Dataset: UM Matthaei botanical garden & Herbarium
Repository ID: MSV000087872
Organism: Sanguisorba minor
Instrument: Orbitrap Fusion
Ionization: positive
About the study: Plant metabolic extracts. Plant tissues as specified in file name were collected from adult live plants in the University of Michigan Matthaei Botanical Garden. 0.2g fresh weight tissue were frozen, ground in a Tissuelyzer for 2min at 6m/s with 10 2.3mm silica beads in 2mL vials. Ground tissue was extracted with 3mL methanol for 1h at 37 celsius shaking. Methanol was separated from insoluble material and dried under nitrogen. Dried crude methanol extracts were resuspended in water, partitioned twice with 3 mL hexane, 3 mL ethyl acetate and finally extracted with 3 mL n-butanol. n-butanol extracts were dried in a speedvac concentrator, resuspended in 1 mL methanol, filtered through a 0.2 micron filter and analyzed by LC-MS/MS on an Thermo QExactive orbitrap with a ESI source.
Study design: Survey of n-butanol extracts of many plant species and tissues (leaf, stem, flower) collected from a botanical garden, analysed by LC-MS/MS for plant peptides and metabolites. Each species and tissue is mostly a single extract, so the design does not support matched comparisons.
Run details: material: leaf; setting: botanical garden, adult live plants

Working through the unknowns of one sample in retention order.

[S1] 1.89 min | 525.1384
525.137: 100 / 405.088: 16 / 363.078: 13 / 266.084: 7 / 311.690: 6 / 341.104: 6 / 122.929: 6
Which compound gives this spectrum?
Tentative composition C25H26NaO11+. Another ion of the same compound would help confirm this.

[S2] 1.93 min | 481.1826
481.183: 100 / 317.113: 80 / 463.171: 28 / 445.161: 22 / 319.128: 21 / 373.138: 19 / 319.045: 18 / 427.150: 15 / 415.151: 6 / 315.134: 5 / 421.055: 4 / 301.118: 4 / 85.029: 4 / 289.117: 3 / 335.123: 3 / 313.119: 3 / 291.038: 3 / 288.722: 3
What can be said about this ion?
Neutral losses: 2 H2O to 445.161. Formula candidates: C22H29N2O10+, score 0.39; C23H33N2O5S2+, score 0.09. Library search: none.

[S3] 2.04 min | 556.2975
209.154: 100 C13H21O2+ / 151.112: 10 C10H15O+ / 191.143: 10 C13H19O+ / 167.143: 10 C11H19O+ / 137.060: 7 C8H9O2+ / 121.101: 6 C9H13+ / 341.139: 6 / 145.049: 6 C6H9O4+ / 227.164: 5 C13H23O3+ / 133.050: 5 C5H9O4+ / 163.148: 4 C12H19+ / 82.917: 4 / 133.101: 3 / 323.127: 3 / 153.092: 3 / 107.086: 3 / 187.076: 3 / 85.029: 3
What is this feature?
Likely formula C24H42O13 ([M+NH4]+, ion C24H46NO13+).

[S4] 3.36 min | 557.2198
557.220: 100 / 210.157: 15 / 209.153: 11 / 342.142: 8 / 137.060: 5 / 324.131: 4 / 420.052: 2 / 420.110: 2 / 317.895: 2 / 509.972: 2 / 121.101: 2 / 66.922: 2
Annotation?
Tentative composition C24H38NaO13+. Another ion of the same compound would help confirm this.

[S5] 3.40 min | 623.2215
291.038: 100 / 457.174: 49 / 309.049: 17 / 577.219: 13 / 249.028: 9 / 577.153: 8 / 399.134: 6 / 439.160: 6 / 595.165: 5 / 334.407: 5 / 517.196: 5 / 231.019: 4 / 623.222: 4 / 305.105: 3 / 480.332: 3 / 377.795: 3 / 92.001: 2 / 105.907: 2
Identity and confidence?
Tentative composition C28H38NaO14+. The selected precursor is its M+2 isotope peak.

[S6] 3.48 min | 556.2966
341.138: 100 / 209.153: 65 C13H21O2+ / 137.060: 56 C8H9O2+ / 323.127: 37 / 217.086: 34 C13H13O3+ / 187.075: 25 C12H11O2+ / 311.127: 18 / 175.075: 14 C11H11O2+ / 189.091: 13 C12H13O2+ / 325.144: 10 / 291.102: 8 C19H15O3+ / 191.143: 7 C13H19O+ / 205.086: 6 C12H13O3+ / 151.112: 5 C10H15O+ / 167.143: 5 C11H19O+ / 235.097: 5 C13H15O4+ / 227.164: 4 C13H23O3+ / 163.075: 4
Identity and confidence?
Likely formula C24H42O13 ([M+NH4]+, ion C24H46NO13+).

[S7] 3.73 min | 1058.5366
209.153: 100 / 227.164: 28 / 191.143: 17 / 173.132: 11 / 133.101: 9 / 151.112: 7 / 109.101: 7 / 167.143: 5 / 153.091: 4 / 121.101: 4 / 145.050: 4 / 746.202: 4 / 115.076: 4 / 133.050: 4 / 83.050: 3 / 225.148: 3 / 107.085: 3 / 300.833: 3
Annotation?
Small ions: 173.132 C13H17+, 133.101 C10H13+, 109.101 C8H13+. No confident formula. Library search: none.

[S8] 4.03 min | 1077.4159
341.138: 100 C20H21O5+ / 137.060: 51 C8H9O2+ / 323.128: 36 C20H19O4+ / 217.086: 29 C13H13O3+ / 187.075: 24 C12H11O2+ / 311.127: 19 C19H19O4+ / 325.143: 12 C20H21O4+ / 189.091: 12 C12H13O2+ / 291.101: 10 C19H15O3+ / 175.075: 9 C11H11O2+ / 201.091: 4 C13H13O2+ / 235.096: 4 / 151.075: 3 / 85.029: 3 / 279.101: 3 / 205.086: 2 / 263.106: 2
What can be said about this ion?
Tentatively COc1cc(C(OC2OC(CO)C(O)C(O)C2O)C(CO)Oc2ccc(C=CCO)cc2OC)ccc1O or a related isomer (C26H34O12, [2M+H]+). Another ion of the same compound would help confirm this.
